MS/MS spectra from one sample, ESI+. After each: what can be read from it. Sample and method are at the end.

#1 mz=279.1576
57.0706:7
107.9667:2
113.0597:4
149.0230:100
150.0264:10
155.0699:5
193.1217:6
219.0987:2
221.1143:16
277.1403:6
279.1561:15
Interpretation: By mass alone: 57.0706 C4H9+. Eluted at 12.4 min.

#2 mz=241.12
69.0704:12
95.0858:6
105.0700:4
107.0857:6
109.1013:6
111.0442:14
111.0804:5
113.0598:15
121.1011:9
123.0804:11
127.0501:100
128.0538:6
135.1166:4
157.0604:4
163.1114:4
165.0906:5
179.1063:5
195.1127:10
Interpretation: By mass alone: 127.0501 C5H7N2O2+, 121.1011 C9H13+, 113.0598 C6H9O2+, 111.0442 C6H7O2+, 109.1013 C8H13+, 107.0857 C8H11+, 95.0858 C7H11+, 69.0704 C5H9+. Eluted at 12.3 min.

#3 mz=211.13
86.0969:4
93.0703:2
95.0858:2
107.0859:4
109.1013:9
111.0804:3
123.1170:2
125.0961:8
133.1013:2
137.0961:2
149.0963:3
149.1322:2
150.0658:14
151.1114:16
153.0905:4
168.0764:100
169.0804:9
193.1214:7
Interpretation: By mass alone: 168.0764 C7H10N3O2+, 150.0658 C7H8N3O+. Eluted at 12.3 min.

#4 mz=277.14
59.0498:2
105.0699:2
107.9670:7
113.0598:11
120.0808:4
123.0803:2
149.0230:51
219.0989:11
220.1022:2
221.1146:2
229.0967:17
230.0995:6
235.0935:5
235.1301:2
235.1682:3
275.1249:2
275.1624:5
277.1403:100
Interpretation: By mass alone: 113.0598 C6H9O2+. Eluted at 12.3 min.

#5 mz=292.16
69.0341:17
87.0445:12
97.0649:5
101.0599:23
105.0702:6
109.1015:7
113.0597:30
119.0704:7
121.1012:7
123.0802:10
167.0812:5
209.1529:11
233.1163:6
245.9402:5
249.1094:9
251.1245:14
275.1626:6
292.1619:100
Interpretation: By mass alone: 87.0445 C4H7O2+, 69.0341 C4H5O+. Eluted at 12.4 min.

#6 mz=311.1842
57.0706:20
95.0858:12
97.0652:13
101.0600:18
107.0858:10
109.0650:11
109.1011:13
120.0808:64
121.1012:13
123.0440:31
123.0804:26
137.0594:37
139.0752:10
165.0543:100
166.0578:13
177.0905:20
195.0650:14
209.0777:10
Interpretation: By mass alone: 121.1012 C9H13+, 120.0808 C8H10N+, 109.1011 C8H13+, 109.0650 C7H9O+, 107.0858 C8H11+, 101.0600 C5H9O2+, 97.0652 C6H9O+, 95.0858 C7H11+, 57.0706 C4H9+. Possible markers: 120.0808 (phenylalanine immonium). Eluted at 12.4 min.

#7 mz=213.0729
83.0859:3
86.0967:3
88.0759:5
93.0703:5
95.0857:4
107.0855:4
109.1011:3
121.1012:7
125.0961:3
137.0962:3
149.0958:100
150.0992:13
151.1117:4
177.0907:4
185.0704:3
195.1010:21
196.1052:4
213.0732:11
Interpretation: No confident match or formula. Eluted at 12.3 min.

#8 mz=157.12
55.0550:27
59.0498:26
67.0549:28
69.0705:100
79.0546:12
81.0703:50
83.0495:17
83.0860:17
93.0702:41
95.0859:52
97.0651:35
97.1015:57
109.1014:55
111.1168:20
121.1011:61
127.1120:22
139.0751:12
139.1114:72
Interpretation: By mass alone: 97.0651 C6H9O+, 83.0860 C6H11+, 83.0495 C5H7O+, 81.0703 C6H9+. Eluted at 12.3 min.

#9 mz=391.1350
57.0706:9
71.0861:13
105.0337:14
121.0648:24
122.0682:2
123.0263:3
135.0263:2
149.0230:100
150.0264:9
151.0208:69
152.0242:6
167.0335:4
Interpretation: By mass alone: 71.0861 C5H11+, 57.0706 C4H9+. Eluted at 12.3 min.

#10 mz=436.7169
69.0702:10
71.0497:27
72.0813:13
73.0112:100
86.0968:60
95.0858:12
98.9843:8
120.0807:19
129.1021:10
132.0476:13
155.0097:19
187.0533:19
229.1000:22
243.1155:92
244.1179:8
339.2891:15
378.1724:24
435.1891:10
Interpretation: By mass alone: 120.0807 C8H10N+, 95.0858 C7H11+, 86.0968 C5H12N+, 72.0813 C4H10N+, 71.0497 C4H7O+, 69.0702 C5H9+. Possible markers: 120.0807 (phenylalanine immonium), 86.0968 (leucine or isoleucine immonium). Eluted at 12.4 min.

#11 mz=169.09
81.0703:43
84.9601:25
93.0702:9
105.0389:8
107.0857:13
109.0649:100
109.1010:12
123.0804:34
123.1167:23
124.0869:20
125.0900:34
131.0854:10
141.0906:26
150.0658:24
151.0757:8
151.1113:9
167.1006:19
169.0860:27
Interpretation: By mass alone: 123.1167 C9H15+, 109.1010 C8H13+. Eluted at 12.3 min.

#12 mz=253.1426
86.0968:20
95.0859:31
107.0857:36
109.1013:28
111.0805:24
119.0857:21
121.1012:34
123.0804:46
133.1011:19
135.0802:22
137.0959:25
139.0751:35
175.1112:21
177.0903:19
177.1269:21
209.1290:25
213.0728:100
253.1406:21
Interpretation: By mass alone: 133.1011 C10H13+, 121.1012 C9H13+, 119.0857 C9H11+, 111.0805 C7H11O+, 109.1013 C8H13+, 107.0857 C8H11+, 95.0859 C7H11+, 86.0968 C5H12N+. Possible markers: 86.0968 (leucine or isoleucine immonium). Eluted at 12.3 min.

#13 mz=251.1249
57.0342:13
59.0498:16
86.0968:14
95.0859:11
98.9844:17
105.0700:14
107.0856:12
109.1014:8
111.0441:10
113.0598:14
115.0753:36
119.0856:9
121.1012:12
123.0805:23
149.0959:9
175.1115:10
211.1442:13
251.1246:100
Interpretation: By mass alone: 123.0805 C8H11O+, 121.1012 C9H13+, 113.0598 C6H9O2+, 111.0441 C6H7O2+, 109.1014 C8H13+, 107.0856 C8H11+, 95.0859 C7H11+, 86.0968 C5H12N+, 59.0498 C3H7O+, 57.0342 C3H5O+. Possible markers: 86.0968 (leucine or isoleucine immonium). Eluted at 12.4 min.

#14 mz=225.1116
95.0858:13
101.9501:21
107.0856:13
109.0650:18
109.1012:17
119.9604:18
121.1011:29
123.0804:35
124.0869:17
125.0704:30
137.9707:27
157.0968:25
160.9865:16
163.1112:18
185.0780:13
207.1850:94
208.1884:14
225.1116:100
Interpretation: By mass alone: 124.0869 C6H10N3+, 121.1011 C9H13+, 109.1012 C8H13+, 109.0650 C7H9O+, 107.0856 C8H11+, 95.0858 C7H11+. Eluted at 12.4 min.

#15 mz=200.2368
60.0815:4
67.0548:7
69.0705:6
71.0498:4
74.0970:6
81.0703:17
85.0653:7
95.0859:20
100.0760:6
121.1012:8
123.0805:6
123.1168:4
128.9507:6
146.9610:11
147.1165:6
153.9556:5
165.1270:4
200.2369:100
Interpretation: By mass alone: 74.0970 C4H12N+, 60.0815 C3H10N+. Eluted at 12.3 min.

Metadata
Species: Nostoc punctiforme
Instrument: Q Exactive
Preparation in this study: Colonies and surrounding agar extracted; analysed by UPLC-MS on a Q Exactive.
Sample metadata: medium: BG110 agar (no nitrogen); strain: ATCC 29133 (PCC 73102); extract: colony and surrounding agar; genotype: wild type
Title: Nostoc punctiforme ATCC 29133
